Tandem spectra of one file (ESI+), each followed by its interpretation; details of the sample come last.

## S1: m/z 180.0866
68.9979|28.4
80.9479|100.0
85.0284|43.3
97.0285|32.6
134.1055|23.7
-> Best ion formula, uncertain: C6H14NO5+. Some main peaks are unassigned, so the spectrum may be mixed. tR 540 s. CE 40.

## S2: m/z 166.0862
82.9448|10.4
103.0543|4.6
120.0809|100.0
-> Ion C9H12NO2+, likely [M+H]+ of C9H11NO2; structure open. Confidence 0.77. tR 542 s. CE 40.
Candidates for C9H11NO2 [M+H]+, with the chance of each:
  Phenylalanine, NC(Cc1ccccc1)C(=O)O: 34%
  other: 66%
Assigned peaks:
  103.0543 = C8H7+ (CH5NO2 lost)
  120.0809 = C8H10N+ (CH2O2 lost)

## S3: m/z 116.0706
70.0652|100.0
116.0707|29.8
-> Ion C5H10NO2+, likely [M+H]+ of C5H9NO2; structure open. Likely class: Carboxylic acids and derivatives. A better scan would help confirm this. Confidence 0.87. tR 545 s. CE 40.
Candidates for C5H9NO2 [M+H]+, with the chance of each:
  Proline, O=C(O)C1CCCN1: 42%
  Allylglycine, C=CCC(N)C(=O)O: 3%
  other: 55%
Assigned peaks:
  70.0652 = C4H8N+ (CH2O2 lost)
  116.0707 = precursor

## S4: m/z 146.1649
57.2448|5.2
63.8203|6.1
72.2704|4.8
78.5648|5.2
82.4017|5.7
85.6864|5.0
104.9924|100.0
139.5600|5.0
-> Best ion formula, uncertain: C7H20N3+. A better scan would help confirm this. Some main peaks are unassigned, so the spectrum may be mixed. tR 545 s. CE 40.

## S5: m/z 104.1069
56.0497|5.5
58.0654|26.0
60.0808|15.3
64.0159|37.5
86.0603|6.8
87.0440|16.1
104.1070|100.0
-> [M]+ of C5H14NO; best candidate, uncertain: Choline, C[N+](C)(C)CCO. tR 545 s. CE 40.

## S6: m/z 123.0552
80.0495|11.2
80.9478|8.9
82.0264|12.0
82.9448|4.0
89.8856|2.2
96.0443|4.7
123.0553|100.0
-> Ion formula C6H7N2O+; adduct and structure open. The spectrum may be mixed. tR 547 s. CE 40.

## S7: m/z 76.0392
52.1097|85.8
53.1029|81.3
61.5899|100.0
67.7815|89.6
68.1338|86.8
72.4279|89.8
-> Best ion formula, uncertain: C2H6NO2+. A better scan would help confirm this. Some main peaks are unassigned, so the spectrum may be mixed. tR 547 s. CE 40.

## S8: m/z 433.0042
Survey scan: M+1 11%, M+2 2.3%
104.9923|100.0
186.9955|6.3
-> Likely salt cluster ion: C10H15O10Na6+. Confidence 0.87. tR 547 s. CE 40.

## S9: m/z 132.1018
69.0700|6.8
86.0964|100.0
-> Tentatively Isoleucine, CCC(C)C(N)C(=O)O or a related isomer (C6H13NO2, [M+H]+). Likely class: Carboxylic acids and derivatives. Confidence 0.53. tR 548 s. CE 40.
Candidates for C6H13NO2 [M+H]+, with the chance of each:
  Isoleucine, CCC(C)C(N)C(=O)O: 32%
  Leucine, CC(C)CC(N)C(=O)O: 9%
  Norleucine, CCCCC(N)C(=O)O: 3%
  other: 56%
Assigned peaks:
  69.0700 = C5H9+ (CH5NO2 lost)
  86.0964 = C5H12N+ (CH2O2 lost)

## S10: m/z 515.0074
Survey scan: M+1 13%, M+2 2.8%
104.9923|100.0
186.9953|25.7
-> Likely salt cluster ion: C12H18O12Na7+. Confidence 0.88. tR 548 s. CE 40.

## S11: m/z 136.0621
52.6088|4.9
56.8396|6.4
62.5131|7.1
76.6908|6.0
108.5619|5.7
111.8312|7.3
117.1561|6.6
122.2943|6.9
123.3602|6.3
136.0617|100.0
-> Best ion formula, uncertain: C5H6N5+. A better scan would help confirm this. tR 549 s. CE 40.

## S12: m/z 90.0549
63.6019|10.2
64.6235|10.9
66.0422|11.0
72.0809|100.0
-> Ion formula C3H8NO2+; adduct and structure open. A better scan would help confirm this. Some main peaks are unassigned, so the spectrum may be mixed. tR 550 s. CE 40.

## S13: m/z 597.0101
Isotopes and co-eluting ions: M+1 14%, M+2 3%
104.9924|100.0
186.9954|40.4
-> Likely salt cluster ion: C14H21O14Na8+. Confidence 0.92. tR 552 s. CE 40.

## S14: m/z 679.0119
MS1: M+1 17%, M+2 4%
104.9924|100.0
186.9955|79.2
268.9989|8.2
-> Likely salt cluster ion: C16H24O16Na9+. Confidence 0.62. tR 553 s. CE 40.

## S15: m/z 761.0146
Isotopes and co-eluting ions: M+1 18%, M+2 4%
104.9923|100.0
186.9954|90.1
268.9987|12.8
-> Likely salt cluster ion: C18H27O18Na10+. Confidence 0.85. tR 555 s. CE 40.

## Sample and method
Sample origin: Mus musculus
MS platform: Thermo Q Exactive Plus Orbitrap
Study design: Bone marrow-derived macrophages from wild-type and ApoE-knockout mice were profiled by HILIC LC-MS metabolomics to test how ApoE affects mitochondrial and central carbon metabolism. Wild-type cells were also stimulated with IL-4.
Material: bone marrow-derived macrophages
Genotype: wild type
Treatment: untreated
Run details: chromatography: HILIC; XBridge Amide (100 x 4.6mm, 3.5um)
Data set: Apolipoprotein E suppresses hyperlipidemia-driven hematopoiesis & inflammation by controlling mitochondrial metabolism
